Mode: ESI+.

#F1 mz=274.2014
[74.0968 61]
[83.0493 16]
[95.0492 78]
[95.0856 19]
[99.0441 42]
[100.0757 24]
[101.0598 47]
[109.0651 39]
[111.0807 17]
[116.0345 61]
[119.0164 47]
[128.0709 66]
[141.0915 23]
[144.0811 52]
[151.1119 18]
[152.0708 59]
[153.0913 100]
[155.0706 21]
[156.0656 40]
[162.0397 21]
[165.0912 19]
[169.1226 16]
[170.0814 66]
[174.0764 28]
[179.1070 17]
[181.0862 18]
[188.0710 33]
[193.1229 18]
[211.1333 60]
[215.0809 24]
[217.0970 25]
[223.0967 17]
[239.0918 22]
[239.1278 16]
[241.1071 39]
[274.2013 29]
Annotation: Tentative composition C14H28NO4+. A better scan would help confirm this. Confidence 0.81. Retention 123 s.

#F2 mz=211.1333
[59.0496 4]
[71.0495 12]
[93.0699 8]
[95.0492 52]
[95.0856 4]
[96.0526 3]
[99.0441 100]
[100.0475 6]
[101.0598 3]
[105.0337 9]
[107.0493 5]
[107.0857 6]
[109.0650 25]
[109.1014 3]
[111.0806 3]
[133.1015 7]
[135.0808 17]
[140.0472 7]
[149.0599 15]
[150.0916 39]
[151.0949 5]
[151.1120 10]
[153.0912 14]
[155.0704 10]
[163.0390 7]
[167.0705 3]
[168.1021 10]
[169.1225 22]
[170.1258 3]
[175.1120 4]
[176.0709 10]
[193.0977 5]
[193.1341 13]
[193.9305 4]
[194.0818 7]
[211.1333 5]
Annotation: Neutral losses: C2H2O to 169.1225. Peaks explained: 109.0650 C7H9O+, 99.0441 C5H7O2+, 95.0492 C6H7O+. C12H19O3+; most likely C12H18O3 as [M+H]+. No structure assigned. Confidence 0.88. Retention 123 s.

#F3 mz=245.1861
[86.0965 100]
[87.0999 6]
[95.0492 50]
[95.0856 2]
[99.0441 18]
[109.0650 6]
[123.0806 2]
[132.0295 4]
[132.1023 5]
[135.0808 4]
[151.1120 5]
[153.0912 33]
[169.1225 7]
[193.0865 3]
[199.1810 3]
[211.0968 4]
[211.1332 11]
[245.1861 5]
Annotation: Fragments: 95.0492 C6H7O+, 86.0965 C5H12N+. [M+H]+ of C12H24N2O3; a weak lead is Leucylleucine, CC(C)CC(N)C(=O)NC(CC(C)C)C(=O)O or something close to it. Class: Carboxylic acids and derivatives. Confidence 0.62. Retention 124 s.
Candidates for C12H24N2O3 [M+H]+, with the chance of each: H-Leu-Ile-OH, CCC(C)C(NC(=O)C(N)CC(C)C)C(=O)O (0.06) | Leucylleucine, CC(C)CC(N)C(=O)NC(CC(C)C)C(=O)O (0.05) | not listed (0.89)

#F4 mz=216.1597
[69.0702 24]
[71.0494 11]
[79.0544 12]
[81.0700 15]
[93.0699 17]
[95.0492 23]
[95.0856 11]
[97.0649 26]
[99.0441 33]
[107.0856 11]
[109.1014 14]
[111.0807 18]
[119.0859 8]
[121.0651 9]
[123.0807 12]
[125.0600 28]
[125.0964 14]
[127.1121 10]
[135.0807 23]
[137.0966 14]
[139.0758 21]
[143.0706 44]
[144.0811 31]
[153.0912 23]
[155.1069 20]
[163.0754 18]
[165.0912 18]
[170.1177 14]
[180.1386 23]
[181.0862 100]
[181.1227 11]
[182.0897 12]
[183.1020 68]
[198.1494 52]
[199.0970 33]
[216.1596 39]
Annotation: Neutral losses: H2O to 198.1494, 2 H2O to 180.1386, C2H6O to 170.1177, C3H9NO2 to 125.0964. Fragments: 198.1494 C11H20NO2+, 143.0706 C7H11O3+, 99.0441 C5H7O2+, 97.0649 C6H9O+. The ion is C11H22NO3+. Confidence 0.98. Retention 128 s.

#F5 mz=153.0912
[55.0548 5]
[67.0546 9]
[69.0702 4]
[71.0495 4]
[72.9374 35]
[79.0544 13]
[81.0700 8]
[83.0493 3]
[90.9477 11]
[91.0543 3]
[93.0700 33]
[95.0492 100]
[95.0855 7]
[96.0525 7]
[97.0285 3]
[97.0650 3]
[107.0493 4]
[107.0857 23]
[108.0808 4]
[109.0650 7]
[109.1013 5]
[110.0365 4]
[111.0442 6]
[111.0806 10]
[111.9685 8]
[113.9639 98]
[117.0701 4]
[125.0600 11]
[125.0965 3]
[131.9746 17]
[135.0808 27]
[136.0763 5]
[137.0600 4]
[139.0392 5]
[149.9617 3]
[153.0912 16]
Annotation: Neutral losses: H2O to 135.0808, C2H4 to 125.0600, CH2O2 to 107.0857, C2H4O2 to 93.0700. C9H13O2+; most likely C9H12O2 as [M+H]+. No structure assigned. Confidence 0.89. Retention 130 s.

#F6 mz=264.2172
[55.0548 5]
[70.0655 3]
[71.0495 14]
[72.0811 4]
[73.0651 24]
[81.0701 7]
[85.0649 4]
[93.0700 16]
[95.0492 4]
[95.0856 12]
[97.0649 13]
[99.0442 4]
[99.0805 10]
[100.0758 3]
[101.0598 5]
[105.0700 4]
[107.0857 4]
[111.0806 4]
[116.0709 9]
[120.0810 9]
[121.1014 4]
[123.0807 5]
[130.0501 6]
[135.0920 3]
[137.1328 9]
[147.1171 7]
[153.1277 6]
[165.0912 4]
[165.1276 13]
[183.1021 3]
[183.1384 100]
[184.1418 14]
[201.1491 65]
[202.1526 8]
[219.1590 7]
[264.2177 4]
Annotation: Fragment formulas: 201.1491 C11H21O3+, 183.1384 C11H19O2+, 93.0700 C7H9+, 73.0651 C4H9O+. C13H30NO4+; most likely C13H26O4 as [M+NH4]+. No structure assigned. Confidence 0.74. Retention 134 s.

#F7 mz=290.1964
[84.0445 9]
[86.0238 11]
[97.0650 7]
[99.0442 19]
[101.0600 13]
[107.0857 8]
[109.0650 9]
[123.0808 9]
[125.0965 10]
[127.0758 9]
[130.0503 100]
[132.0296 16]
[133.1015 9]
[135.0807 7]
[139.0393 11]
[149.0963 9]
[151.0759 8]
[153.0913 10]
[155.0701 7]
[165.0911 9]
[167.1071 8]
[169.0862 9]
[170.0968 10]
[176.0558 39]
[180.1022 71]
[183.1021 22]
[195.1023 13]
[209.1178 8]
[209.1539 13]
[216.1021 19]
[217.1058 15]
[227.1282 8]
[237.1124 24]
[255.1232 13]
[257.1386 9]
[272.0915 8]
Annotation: Tentative composition C14H28NO5+. A better scan would help confirm this. Confidence 0.79. Retention 140 s.

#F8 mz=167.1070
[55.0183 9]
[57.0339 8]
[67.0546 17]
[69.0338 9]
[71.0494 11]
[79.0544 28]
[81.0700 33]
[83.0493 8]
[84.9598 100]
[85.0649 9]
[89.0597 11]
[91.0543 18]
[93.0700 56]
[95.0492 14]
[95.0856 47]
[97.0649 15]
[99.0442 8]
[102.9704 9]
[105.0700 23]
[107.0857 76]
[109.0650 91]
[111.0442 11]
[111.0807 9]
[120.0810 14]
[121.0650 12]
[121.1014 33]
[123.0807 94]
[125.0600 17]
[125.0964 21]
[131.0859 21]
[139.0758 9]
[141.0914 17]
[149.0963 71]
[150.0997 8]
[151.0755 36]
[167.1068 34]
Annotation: Neutral losses: H2O to 149.0963, C2H2O to 125.0964, CH2O2 to 121.1014, C2H4O2 to 107.0857. Small ions: 149.0963 C10H13O+, 123.0807 C8H11O+, 109.0650 C7H9O+, 107.0857 C8H11+, 93.0700 C7H9+. No confident formula. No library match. Retention 142 s.

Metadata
Source: Homo sapiens
Mass spectrometer: Q Exactive
Study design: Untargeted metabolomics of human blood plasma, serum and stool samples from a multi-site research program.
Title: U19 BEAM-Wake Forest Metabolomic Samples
